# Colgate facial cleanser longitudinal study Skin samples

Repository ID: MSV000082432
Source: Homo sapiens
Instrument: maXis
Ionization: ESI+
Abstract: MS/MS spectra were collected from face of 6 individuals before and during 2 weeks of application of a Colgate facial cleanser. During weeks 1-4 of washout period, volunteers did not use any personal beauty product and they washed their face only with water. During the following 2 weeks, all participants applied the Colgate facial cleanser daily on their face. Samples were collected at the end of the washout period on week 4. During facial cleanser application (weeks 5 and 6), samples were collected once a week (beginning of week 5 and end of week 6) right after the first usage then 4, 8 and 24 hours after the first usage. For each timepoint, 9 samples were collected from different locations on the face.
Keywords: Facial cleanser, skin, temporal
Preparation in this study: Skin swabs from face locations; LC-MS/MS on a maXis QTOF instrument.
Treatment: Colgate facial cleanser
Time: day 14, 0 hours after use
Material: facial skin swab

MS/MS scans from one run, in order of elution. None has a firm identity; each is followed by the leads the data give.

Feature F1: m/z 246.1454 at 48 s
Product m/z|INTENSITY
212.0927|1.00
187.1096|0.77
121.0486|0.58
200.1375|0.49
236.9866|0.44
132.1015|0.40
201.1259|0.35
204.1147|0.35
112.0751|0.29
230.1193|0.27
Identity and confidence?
C10H20N3O4+; most likely C10H19N3O4 as [M+H]+. No structure assigned.

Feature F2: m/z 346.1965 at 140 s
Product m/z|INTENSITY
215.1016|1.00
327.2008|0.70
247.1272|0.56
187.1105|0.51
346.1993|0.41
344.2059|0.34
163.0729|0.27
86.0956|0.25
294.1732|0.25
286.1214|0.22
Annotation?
Small ions: 86.0956 C5H12N+. No formula scored well. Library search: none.

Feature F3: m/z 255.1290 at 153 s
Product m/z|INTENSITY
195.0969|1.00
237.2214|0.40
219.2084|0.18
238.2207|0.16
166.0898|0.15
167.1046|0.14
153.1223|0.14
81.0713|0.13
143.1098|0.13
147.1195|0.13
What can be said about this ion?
No formula scored well. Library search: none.
